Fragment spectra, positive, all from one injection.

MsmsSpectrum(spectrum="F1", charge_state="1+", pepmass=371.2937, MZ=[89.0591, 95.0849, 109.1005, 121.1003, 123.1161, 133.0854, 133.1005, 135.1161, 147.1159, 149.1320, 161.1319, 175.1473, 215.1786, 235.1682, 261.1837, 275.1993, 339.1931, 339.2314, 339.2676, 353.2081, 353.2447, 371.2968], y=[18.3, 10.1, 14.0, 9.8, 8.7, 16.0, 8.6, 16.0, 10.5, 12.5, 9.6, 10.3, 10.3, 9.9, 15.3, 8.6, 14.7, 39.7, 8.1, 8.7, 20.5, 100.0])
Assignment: Ion formula C25H39O2+; adduct and structure open. Class: Steroids and steroid derivatives. A better scan would help confirm this. Retention 9.9 min.
Fragment ions: 371.2968 precursor; 339.2676 C24H35O+ (loss of CH4O); 275.1993 C18H27O2+ (loss of C7H12); 261.1837 C17H25O2+ (loss of C8H14); 235.1682 C15H23O2+ (loss of C10H16); 215.1786 C16H23+ (loss of C9H16O2); 175.1473 C13H19+ (loss of C12H20O2); 161.1319 C12H17+; 149.1320 C11H17+; 147.1159 C11H15+; 135.1161 C10H15+; 133.1005 C10H13+; 123.1161 C9H15+; 121.1003 C9H13+; 109.1005 C8H13+; 95.0849 C7H11+

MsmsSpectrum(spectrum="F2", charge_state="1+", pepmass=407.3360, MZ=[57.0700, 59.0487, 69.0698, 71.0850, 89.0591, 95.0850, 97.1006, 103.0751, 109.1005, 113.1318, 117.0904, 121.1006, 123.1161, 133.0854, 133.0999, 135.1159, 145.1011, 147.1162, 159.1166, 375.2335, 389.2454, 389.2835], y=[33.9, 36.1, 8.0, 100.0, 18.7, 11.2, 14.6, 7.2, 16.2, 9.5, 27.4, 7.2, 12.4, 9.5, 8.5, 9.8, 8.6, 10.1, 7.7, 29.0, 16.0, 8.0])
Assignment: Likely formula C22H46O6 ([M+H]+, ion C22H47O6+). A better scan would help confirm this. Retention 10.1 min.
Fragment ions: 159.1166 C12H15+; 147.1162 C11H15+; 145.1011 C11H13+; 135.1159 C10H15+; 133.0999 C10H13+; 123.1161 C9H15+; 121.1006 C9H13+; 117.0904 C6H13O2+; 113.1318 C8H17+; 109.1005 C8H13+; 103.0751 C5H11O2+; 97.1006 C7H13+; 95.0850 C7H11+; 71.0850 C5H11+; 69.0698 C5H9+; 59.0487 C3H7O+; 57.0700 C4H9+
Possible structures for C22H46O6 [M+H]+ (probability): Laureth-5, CCCCCCCCCCCCOCCOCCOCCOCCOCCO (14%); CCCCCCC(C)CCCCOCCOCCOCCOCCOCCO (10%); CCCCCC(C)CCCCCOCCOCCOCCOCCOCCO (4%); CCCCCCCCCCCCC(O)COCCOCCOCCOCCO (4%); CCCCCCCC(C)CCCOCCOCCOCCOCCOCCO (3%); none of these (65%)

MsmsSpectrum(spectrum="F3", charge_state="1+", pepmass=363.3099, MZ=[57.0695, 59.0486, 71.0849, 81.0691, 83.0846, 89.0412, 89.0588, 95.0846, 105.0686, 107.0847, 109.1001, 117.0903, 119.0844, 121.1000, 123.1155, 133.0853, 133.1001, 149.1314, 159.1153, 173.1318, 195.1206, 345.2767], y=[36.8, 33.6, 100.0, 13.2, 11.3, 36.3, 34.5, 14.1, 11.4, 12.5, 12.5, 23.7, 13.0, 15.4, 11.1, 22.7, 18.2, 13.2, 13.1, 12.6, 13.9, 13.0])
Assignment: Likely formula C20H42O5 ([M+H]+, ion C20H43O5+). Retention 10.1 min.
Fragment ions: 173.1318 C13H17+ (loss of C7H26O5); 159.1153 C12H15+; 149.1314 C11H17+; 133.1001 C10H13+; 123.1155 C9H15+; 121.1000 C9H13+; 119.0844 C9H11+; 117.0903 C6H13O2+; 109.1001 C8H13+; 107.0847 C8H11+; 105.0686 C8H9+; 95.0846 C7H11+; 83.0846 C6H11+; 81.0691 C6H9+; 71.0849 C5H11+; 59.0486 C3H7O+; 57.0695 C4H9+
Possible structures for C20H42O5 [M+H]+ (probability): 3,6,9,12-Tetraoxatetracosan-1-ol, CCCCCCCCCCCCOCCOCCOCCOCCO (14%); none of these (86%)

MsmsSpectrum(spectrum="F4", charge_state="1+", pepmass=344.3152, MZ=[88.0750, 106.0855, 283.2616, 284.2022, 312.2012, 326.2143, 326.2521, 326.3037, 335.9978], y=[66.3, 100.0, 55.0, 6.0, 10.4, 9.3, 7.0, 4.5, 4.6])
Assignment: [M+H]+ of C20H41NO3; probably N,N-bis(2-hydroxyethyl)hexadecanamide, CCCCCCCCCCCCCCCC(=O)N(CCO)CCO or a near isomer. Class: Fatty Acyls. Retention 10.1 min.
Fragment ions: 326.3037 C20H40NO2+ (loss of H2O); 283.2616 C18H35O2+ (loss of C2H7NO); 106.0855 C4H12NO2+; 88.0750 C4H10NO+
Possible structures for C20H41NO3 [M+H]+ (probability): N,N-bis(2-hydroxyethyl)hexadecanamide, CCCCCCCCCCCCCCCC(=O)N(CCO)CCO (76%); none of these (24%)

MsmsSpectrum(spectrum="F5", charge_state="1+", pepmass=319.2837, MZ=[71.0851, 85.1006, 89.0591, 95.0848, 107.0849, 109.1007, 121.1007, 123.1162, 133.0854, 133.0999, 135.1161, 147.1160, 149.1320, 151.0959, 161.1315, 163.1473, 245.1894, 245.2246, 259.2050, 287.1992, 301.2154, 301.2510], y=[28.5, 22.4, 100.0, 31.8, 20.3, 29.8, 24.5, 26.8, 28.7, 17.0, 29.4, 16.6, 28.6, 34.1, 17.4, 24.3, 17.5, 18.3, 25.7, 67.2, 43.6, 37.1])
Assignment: Best ion formula, uncertain: C18H39O4+. A better scan would help confirm this. Retention 10.2 min.
Fragment ions: 163.1473 C12H19+ (loss of C6H20O4); 161.1315 C12H17+ (loss of C6H22O4); 151.0959 C6H15O4+ (loss of C12H24); 149.1320 C11H17+ (loss of C7H22O4); 147.1160 C11H15+ (loss of C7H24O4); 135.1161 C10H15+ (loss of C8H24O4); 133.0999 C10H13+ (loss of C8H26O4); 123.1162 C9H15+ (loss of C9H24O4); 121.1007 C9H13+ (loss of C9H26O4); 109.1007 C8H13+; 107.0849 C8H11+; 95.0848 C7H11+; 85.1006 C6H13+; 71.0851 C5H11+

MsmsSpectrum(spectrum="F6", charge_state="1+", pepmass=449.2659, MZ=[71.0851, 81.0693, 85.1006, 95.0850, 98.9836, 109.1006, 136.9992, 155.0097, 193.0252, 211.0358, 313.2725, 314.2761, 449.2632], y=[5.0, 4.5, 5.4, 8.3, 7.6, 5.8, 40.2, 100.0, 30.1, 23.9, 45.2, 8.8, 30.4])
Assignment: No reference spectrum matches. Formula candidates: C22H42O7P+ (91% of fragment height). Small ions: 109.1006 C8H13+, 95.0850 C7H11+, 85.1006 C6H13+, 71.0851 C5H11+. Retention 10.0 min.

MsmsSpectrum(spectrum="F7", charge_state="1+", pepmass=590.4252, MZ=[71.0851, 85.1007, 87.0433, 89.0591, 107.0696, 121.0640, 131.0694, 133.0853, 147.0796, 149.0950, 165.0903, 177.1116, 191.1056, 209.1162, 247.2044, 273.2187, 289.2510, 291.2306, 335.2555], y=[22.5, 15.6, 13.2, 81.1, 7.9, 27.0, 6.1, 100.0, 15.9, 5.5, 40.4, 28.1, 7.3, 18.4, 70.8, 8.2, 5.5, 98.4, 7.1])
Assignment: Tentatively CCCCCCCCCc1ccc(OCCOCCOCCOCCOCCOCCOCCOCCO)cc1 or a related isomer (C31H56O9, [M+NH4]+). Class: Phenol ethers. Retention 9.9 min.
Fragment ions: 291.2306 C19H31O2+; 289.2510 C20H33O+; 247.2044 C17H27O+; 209.1162 C12H17O3+; 191.1056 C12H15O2+; 165.0903 C10H13O2+; 149.0950 C10H13O+; 147.0796 C10H11O+; 131.0694 C6H11O3+; 121.0640 C8H9O+; 107.0696 C4H11O3+; 87.0433 C4H7O2+; 85.1007 C6H13+; 71.0851 C5H11+
Possible structures for C31H56O9 [M+NH4]+ (probability): CCCCCCCCCc1ccc(OCCOCCOCCOCCOCCOCCOCCOCCO)cc1 (30%); CCCCCCC(C)(C)c1ccc(OCCOCCOCCOCCOCCOCCOCCOCCO)cc1 (20%); none of these (50%)

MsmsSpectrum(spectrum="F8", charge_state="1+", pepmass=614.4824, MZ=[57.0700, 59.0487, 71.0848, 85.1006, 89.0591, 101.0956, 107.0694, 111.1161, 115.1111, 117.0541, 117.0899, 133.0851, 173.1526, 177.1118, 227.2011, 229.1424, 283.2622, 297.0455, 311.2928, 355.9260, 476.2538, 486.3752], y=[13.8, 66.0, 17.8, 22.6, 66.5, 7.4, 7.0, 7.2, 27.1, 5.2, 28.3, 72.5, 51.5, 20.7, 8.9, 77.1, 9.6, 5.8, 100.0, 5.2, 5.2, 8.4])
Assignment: Tentatively CCCCCCCCCCCCCOCCOCCOCCOCCOCCOCCOCCOCCOCCO or a related isomer (C31H64O10, [M+NH4]+). Class: Organooxygen compounds. Retention 10.1 min.
Fragment ions: 311.2928 C20H39O2+; 283.2622 C18H35O2+; 229.1424 C12H21O4+; 177.1118 C8H17O4+; 173.1526 C10H21O2+; 133.0851 C6H13O3+; 117.0899 C6H13O2+; 117.0541 C5H9O3+; 115.1111 C7H15O+; 111.1161 C8H15+; 107.0694 C4H11O3+; 101.0956 C6H13O+; 89.0591 C4H9O2+; 85.1006 C6H13+; 71.0848 C5H11+; 59.0487 C3H7O+; 57.0700 C4H9+
Possible structures for C31H64O10 [M+NH4]+ (probability): CCCCCCCCCCOCC(C)OCC(C)OCC(C)OCCOCCOCCOCCOCCOCCO (6%); CCCCCCCCCCCCCOCCOCCOCCOCCOCCOCCOCCOCCOCCO (5%); none of these (89%)

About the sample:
Source given for the study: environmental samples
Acquired on: LTQ Orbitrap Elite
Study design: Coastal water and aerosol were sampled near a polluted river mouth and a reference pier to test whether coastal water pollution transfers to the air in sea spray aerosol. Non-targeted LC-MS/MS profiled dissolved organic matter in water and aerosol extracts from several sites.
Run details: method: LC-MS/MS positive mode, LTQ Orbitrap Elite; latitude and longitude as deposited: 32.63 N, 117.14 W; material: seawater or river water; setting: surf zone; extract: PPL solid-phase extraction
Title: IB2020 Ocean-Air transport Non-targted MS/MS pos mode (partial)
